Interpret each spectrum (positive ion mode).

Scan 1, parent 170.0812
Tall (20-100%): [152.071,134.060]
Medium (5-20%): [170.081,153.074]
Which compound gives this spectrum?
[M+H]+ of C8H11NO3, probably pyridoxine, Cc1ncc(CO)c(CO)c1O. RT 0.7 min.
Structure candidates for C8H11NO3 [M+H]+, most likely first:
pyridoxine, Cc1ncc(CO)c(CO)c1O: 78%
none of these: 22%
Peak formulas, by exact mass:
170.081 = C8H12NO3+ (precursor)
152.071 = C8H10NO2+
134.060 = C8H8NO+

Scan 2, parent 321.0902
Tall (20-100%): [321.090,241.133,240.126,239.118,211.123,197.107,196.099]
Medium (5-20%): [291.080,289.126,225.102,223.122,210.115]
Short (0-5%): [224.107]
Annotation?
Losses from the precursor: CH2O to 291.080, SO3 to 241.133. RT 0.7 min.

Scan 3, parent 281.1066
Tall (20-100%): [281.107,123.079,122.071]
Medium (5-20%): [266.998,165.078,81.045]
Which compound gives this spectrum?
Tentatively Cc1ncc(Cn2c(C)c(CCO)sc2=O)c(N)n1 (C12H16N4O2S, [M+H]+). RT 0.7 min.
Structure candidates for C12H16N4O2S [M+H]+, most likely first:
Cc1ncc(Cn2c(C)c(CCO)sc2=O)c(N)n1: 65%
none of these: 35%
Peak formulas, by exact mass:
281.107 = C12H17N4O2S+ (precursor)
165.078 = C7H9N4O+
123.079 = C6H9N3+•
122.071 = C6H8N3+
81.045 = C4H5N2+

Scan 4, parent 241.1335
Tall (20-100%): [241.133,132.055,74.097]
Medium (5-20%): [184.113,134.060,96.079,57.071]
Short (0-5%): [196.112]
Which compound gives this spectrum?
Best ion formula, uncertain: C15H17N2O+. RT 0.7 min.

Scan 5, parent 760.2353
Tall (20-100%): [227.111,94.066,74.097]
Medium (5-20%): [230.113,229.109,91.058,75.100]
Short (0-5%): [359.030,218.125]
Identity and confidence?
Low-mass fragments fit 94.066 C6H8N+, 74.097 C4H12N+. RT 0.7 min.

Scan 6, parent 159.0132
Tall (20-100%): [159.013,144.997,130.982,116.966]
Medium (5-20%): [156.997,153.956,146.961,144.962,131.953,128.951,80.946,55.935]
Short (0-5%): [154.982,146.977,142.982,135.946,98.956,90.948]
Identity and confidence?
Likely inorganic or metal-containing ion. RT 0.8 min.

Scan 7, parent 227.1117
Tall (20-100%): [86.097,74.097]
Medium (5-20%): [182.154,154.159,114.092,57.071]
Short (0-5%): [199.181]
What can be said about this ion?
Low-mass fragments fit 74.097 C4H12N+. RT 0.8 min.

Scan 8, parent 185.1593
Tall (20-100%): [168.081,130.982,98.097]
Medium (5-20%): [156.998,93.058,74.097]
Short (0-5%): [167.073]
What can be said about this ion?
No confident match or formula. RT 0.8 min.

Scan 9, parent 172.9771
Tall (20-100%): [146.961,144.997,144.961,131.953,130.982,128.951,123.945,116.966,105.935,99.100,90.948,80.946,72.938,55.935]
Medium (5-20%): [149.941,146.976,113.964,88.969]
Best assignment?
Likely inorganic or metal-containing ion. RT 0.8 min.

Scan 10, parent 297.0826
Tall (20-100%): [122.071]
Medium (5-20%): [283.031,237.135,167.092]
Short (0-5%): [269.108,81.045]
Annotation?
Low-mass fragments fit 167.092 C6H15O5+, 122.071 C6H8N3+. RT 0.8 min.

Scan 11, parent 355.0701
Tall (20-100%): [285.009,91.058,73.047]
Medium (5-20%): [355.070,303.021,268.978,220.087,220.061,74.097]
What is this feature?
Likely siloxane background ion. RT 0.8 min.

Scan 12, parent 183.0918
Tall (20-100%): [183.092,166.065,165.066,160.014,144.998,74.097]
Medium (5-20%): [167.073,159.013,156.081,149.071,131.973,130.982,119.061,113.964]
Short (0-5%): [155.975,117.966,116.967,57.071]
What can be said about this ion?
Best ion formula, uncertain: C12H11N2+. This spectrum alone may not be enough to confirm it. RT 0.8 min.

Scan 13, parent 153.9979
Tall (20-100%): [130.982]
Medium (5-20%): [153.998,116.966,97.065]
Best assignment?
Likely inorganic or metal-containing ion. RT 0.9 min.

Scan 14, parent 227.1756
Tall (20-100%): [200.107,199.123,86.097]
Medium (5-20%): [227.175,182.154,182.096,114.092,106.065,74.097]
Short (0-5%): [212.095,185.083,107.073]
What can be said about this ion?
C12H23N2O2+; most likely C12H22N2O2 as [M+H]+. No structure assigned. RT 0.9 min.

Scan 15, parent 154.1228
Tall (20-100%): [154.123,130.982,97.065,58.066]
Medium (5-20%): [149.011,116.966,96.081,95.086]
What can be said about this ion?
C9H16NO+; most likely C9H15NO as [M+H]+. No structure assigned. RT 0.9 min.
Peak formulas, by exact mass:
154.123 = C9H16NO+ (precursor)
97.065 = C6H9O+
96.081 = C6H10N+
95.086 = C7H11+
58.066 = C3H8N+

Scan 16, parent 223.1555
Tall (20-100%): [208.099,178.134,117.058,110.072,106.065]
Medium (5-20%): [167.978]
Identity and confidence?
Losses from the precursor: CH3NO to 178.134. Low-mass fragments fit 110.072 C5H8N3+, 106.065 C7H8N+. Often a marker: 110.072 (histidine immonium); isomers are possible. RT 0.9 min.

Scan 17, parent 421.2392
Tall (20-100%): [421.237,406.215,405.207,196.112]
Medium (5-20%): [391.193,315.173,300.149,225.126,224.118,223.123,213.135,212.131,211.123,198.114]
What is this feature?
C28H29N4+; most likely C28H28N4 as [M+H]+. No structure assigned. RT 0.9 min.
Peak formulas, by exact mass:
421.237 = C28H29N4+ (precursor)
391.193 = C26H23N4+
225.126 = C14H15N3+•
224.118 = C14H14N3+
223.123 = C15H15N2+
212.131 = C14H16N2+•
211.123 = C14H15N2+
196.112 = C14H14N+

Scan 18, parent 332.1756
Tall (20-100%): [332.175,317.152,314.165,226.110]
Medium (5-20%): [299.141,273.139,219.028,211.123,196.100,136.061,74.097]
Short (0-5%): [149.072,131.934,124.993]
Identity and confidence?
Best ion formula, uncertain: C21H22N3O+. RT 1.0 min.
Peak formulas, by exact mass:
332.175 = C21H22N3O+ (precursor)
273.139 = C19H17N2+
226.110 = C14H14N2O+•
211.123 = C14H15N2+
196.100 = C13H12N2+•
149.072 = C8H9N2O+
74.097 = C4H12N+

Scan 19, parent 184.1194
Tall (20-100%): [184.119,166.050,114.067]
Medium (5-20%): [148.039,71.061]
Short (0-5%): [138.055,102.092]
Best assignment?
[M+H]+ of C7H13N5O; a weak lead is Simazine-2-hydroxy, CCNc1nc(O)nc(NCC)n1 or something close to it. RT 1.0 min.
Structure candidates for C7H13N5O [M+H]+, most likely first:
Simazine-2-hydroxy, CCNc1nc(O)nc(NCC)n1: 28%
none of these: 72%
Peak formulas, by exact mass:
184.119 = C7H14N5O+ (precursor)
114.067 = C4H8N3O+
102.092 = C5H12NO+
71.061 = C3H7N2+

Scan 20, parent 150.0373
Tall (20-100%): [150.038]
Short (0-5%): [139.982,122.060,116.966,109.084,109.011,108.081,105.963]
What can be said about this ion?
Composition C8H8NS+; not identified further. RT 1.0 min.

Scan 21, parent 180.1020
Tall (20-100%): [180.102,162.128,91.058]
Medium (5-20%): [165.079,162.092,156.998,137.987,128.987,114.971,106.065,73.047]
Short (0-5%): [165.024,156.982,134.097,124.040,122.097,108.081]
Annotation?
C10H14NO2+; most likely C10H13NO2 as [M+H]+. No structure assigned. RT 1.1 min.

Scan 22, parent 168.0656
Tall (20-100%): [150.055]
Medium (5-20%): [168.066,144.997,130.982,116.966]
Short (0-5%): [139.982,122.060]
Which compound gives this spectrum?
C8H10NO3+; most likely C8H9NO3 as [M+H]+. No structure assigned. RT 1.1 min.
Peak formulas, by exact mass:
168.066 = C8H10NO3+ (precursor)
150.055 = C8H8NO2+
122.060 = C7H8NO+

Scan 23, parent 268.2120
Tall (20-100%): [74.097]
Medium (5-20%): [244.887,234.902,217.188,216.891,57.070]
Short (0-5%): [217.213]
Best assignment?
Low-mass fragments fit 74.097 C4H12N+, 57.070 C4H9+. RT 1.1 min.

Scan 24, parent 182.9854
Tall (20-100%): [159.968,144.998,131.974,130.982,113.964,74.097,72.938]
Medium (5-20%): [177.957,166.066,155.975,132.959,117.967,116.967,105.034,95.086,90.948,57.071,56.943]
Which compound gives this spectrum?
Likely inorganic or metal-containing ion. RT 1.1 min.

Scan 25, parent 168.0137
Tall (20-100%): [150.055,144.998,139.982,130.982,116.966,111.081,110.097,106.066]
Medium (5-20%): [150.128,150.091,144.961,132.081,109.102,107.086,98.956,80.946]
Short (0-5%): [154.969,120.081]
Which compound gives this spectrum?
Likely inorganic or metal-containing ion. This scan alone may not settle the call. RT 1.1 min.

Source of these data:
Mass spectrometer: Q Exactive HF
Preparation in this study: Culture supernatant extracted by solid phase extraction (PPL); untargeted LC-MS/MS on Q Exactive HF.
Material: culture supernatant
Extract: solid phase extraction (PPL)
Project: Iron Oxidizing Bacteria Exo-Metabolomics
Accession: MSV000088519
